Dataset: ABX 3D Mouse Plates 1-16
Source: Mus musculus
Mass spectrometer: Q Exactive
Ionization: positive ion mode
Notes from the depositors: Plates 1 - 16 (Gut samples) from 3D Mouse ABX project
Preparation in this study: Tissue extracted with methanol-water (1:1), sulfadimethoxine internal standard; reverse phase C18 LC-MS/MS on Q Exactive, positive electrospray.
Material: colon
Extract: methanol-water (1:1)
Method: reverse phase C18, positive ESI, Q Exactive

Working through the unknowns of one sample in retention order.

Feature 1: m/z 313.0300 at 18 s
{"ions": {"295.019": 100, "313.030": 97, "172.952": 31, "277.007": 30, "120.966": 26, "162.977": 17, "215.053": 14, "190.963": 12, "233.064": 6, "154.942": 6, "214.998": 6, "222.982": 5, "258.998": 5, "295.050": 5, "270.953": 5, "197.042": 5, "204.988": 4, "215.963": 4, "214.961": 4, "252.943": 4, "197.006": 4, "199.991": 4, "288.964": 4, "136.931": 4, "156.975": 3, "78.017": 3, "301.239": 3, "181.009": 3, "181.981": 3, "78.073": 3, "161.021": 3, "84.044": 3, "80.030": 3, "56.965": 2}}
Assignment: Losses from the precursor: H2O to 295.019, H3PO4 to 215.053.

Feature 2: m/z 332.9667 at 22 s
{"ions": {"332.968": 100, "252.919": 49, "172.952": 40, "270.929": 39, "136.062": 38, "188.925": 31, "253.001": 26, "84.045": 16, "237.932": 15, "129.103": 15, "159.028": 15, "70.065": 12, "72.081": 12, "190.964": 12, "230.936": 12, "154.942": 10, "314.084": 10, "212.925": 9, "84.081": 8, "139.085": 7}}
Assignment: Losses from the precursor: HPO3 to 253.001. Low-mass fragments fit 129.103 C6H13N2O+, 84.081 C5H10N+, 84.045 C4H6NO+, 72.081 C4H10N+, 70.065 C4H8N+. Often a marker: 84.081 (lysine or pipecolate immonium), 84.045 (glutamate or glutamine fragment), 70.065 (proline immonium); isomers are possible.

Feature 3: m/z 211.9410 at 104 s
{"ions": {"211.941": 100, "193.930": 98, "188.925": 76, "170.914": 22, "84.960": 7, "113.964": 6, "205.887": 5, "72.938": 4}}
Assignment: Reads as inorganic or metal-containing ion.

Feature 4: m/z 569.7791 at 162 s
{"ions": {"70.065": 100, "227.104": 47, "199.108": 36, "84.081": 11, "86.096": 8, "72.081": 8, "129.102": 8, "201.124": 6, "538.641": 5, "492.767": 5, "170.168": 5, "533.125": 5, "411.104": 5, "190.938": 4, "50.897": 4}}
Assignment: Low-mass fragments fit 86.096 C5H12N+, 84.081 C5H10N+, 72.081 C4H10N+, 70.065 C4H8N+. Often a marker: 70.065 (proline immonium); isomers are possible.

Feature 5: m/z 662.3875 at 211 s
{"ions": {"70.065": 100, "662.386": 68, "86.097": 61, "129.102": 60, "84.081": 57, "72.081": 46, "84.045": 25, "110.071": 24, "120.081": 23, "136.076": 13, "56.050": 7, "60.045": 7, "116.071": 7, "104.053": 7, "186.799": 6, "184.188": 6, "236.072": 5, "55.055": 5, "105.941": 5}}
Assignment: Low-mass fragments fit 136.076 C8H10NO+, 129.102 C6H13N2O+, 120.081 C8H10N+, 116.071 C5H10NO2+, 110.071 C5H8N3+, 86.097 C5H12N+, 84.081 C5H10N+, 84.045 C4H6NO+, 72.081 C4H10N+, 70.065 C4H8N+, 60.045 C2H6NO+, 56.050 C3H6N+, 55.055 C4H7+. Often a marker: 120.081 (phenylalanine immonium), 110.071 (histidine immonium), 86.097 (leucine or isoleucine immonium); isomers are possible.

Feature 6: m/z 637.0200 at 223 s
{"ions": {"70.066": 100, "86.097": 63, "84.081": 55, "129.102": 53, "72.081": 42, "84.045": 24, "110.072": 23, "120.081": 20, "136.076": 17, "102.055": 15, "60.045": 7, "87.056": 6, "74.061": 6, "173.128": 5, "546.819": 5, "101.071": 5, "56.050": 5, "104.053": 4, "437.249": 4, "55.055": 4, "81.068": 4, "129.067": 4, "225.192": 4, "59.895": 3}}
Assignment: Low-mass fragments fit 136.076 C8H10NO+, 129.102 C6H13N2O+, 120.081 C8H10N+, 102.055 C4H8NO2+, 87.056 C3H7N2O+, 86.097 C5H12N+, 84.081 C5H10N+, 84.045 C4H6NO+, 74.061 C3H8NO+, 72.081 C4H10N+, 70.066 C4H8N+, 60.045 C2H6NO+. Often a marker: 136.076 (tyrosine immonium), 120.081 (phenylalanine immonium), 86.097 (leucine or isoleucine immonium); isomers are possible.

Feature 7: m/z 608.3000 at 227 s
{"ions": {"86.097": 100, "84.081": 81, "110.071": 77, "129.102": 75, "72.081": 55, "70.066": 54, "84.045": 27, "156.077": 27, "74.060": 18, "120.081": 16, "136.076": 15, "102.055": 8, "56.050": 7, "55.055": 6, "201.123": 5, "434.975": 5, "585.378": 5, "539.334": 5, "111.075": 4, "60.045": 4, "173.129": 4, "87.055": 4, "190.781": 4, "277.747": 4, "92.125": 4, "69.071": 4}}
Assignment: Low-mass fragments fit 136.076 C8H10NO+, 129.102 C6H13N2O+, 120.081 C8H10N+, 110.071 C5H8N3+, 102.055 C4H8NO2+, 86.097 C5H12N+, 84.081 C5H10N+, 84.045 C4H6NO+, 74.060 C3H8NO+, 72.081 C4H10N+, 70.066 C4H8N+, 56.050 C3H6N+, 55.055 C4H7+. Often a marker: 120.081 (phenylalanine immonium), 110.071 (histidine immonium), 86.097 (leucine or isoleucine immonium); isomers are possible. Ranked ion formulas (unconfirmed): C30H46N3O8S+, score 0.10.

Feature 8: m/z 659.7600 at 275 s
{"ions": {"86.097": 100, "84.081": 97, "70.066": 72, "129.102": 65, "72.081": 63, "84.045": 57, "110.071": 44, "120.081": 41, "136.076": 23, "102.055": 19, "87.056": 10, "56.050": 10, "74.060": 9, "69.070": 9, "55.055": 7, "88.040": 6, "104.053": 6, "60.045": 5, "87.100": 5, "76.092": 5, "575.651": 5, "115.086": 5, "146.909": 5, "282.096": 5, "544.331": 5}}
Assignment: Low-mass fragments fit 136.076 C8H10NO+, 129.102 C6H13N2O+, 120.081 C8H10N+, 115.086 C5H11N2O+, 110.071 C5H8N3+, 102.055 C4H8NO2+, 88.040 C3H6NO2+, 87.056 C3H7N2O+, 86.097 C5H12N+, 84.081 C5H10N+, 84.045 C4H6NO+, 74.060 C3H8NO+, 72.081 C4H10N+, 70.066 C4H8N+, 69.070 C5H9+, 60.045 C2H6NO+, 56.050 C3H6N+, 55.055 C4H7+. Often a marker: 136.076 (tyrosine immonium), 120.081 (phenylalanine immonium), 110.071 (histidine immonium); isomers are possible.

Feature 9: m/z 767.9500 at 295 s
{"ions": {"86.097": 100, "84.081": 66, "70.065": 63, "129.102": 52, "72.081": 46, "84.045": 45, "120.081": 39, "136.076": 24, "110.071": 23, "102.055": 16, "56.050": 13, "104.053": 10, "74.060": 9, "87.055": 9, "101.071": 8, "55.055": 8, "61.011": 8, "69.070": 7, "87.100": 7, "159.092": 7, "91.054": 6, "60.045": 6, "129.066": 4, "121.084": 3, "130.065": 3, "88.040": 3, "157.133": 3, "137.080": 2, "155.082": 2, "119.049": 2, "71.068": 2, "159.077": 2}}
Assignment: Low-mass fragments fit 159.092 C10H11N2+, 136.076 C8H10NO+, 129.102 C6H13N2O+, 120.081 C8H10N+, 110.071 C5H8N3+, 102.055 C4H8NO2+, 101.071 C4H9N2O+, 91.054 C7H7+, 87.055 C3H7N2O+, 86.097 C5H12N+, 84.081 C5H10N+, 84.045 C4H6NO+, 74.060 C3H8NO+, 72.081 C4H10N+, 70.065 C4H8N+, 69.070 C5H9+, 60.045 C2H6NO+, 56.050 C3H6N+, 55.055 C4H7+. Often a marker: 136.076 (tyrosine immonium), 120.081 (phenylalanine immonium), 110.071 (histidine immonium); isomers are possible.

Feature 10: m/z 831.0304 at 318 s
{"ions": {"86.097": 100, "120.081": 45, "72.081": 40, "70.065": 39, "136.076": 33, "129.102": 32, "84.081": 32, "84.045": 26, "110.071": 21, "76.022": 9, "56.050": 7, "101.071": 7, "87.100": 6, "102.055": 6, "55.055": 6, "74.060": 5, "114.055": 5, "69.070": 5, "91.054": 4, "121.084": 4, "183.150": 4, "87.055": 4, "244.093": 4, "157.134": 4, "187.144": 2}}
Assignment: Low-mass fragments fit 136.076 C8H10NO+, 129.102 C6H13N2O+, 120.081 C8H10N+, 110.071 C5H8N3+, 102.055 C4H8NO2+, 101.071 C4H9N2O+, 86.097 C5H12N+, 84.081 C5H10N+, 84.045 C4H6NO+, 74.060 C3H8NO+, 72.081 C4H10N+, 70.065 C4H8N+, 56.050 C3H6N+, 55.055 C4H7+. Often a marker: 136.076 (tyrosine immonium), 120.081 (phenylalanine immonium), 110.071 (histidine immonium); isomers are possible.

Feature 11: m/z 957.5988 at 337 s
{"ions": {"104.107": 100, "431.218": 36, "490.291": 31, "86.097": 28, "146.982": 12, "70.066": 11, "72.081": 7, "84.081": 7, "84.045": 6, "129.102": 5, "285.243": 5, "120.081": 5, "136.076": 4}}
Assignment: Low-mass fragments fit 129.102 C6H13N2O+, 104.107 C5H14NO+, 86.097 C5H12N+, 84.081 C5H10N+, 84.045 C4H6NO+, 72.081 C4H10N+, 70.066 C4H8N+. Often a marker: 104.107 (choline), 86.097 (leucine or isoleucine immonium); isomers are possible.

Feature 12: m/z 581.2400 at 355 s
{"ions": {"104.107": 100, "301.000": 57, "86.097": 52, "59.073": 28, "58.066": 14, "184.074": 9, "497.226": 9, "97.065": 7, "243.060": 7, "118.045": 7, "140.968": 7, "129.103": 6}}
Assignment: Low-mass fragments fit 129.103 C6H13N2O+, 104.107 C5H14NO+, 97.065 C6H9O+, 86.097 C5H12N+, 58.066 C3H8N+. Often a marker: 104.107 (choline); isomers are possible.

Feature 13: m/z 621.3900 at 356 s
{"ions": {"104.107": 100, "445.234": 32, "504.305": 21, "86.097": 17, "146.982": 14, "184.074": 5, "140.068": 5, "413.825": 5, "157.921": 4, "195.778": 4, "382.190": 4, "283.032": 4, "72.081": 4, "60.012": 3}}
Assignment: Low-mass fragments fit 104.107 C5H14NO+, 86.097 C5H12N+. Often a marker: 104.107 (choline); isomers are possible.

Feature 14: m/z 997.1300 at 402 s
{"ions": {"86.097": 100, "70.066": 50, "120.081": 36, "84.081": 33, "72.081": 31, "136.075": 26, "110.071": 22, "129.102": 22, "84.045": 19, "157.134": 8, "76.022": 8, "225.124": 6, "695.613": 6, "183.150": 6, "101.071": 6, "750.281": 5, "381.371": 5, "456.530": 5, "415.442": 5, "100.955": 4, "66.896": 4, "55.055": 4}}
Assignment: Low-mass fragments fit 157.134 C8H17N2O+, 120.081 C8H10N+, 110.071 C5H8N3+, 101.071 C4H9N2O+, 86.097 C5H12N+, 84.081 C5H10N+, 84.045 C4H6NO+, 72.081 C4H10N+, 70.066 C4H8N+. Often a marker: 120.081 (phenylalanine immonium), 110.071 (histidine immonium), 86.097 (leucine or isoleucine immonium); isomers are possible.

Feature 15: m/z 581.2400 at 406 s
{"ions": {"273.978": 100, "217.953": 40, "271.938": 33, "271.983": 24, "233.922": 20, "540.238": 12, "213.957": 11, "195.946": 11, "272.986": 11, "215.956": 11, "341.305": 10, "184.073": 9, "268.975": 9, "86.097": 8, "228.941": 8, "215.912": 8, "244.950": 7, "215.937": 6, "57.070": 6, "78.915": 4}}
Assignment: Low-mass fragments fit 86.097 C5H12N+, 57.070 C4H9+.

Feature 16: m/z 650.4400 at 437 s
{"ions": {"184.073": [100, "C5H15NO4P+"], "117.037": 24, "86.097": [13, "C5H12N+"], "104.107": 3, "81.070": 2, "198.929": 2, "67.054": 2}}
Assignment: Tentatively the lipid PC 25:1;O (C33H65NO9P, [M]+).
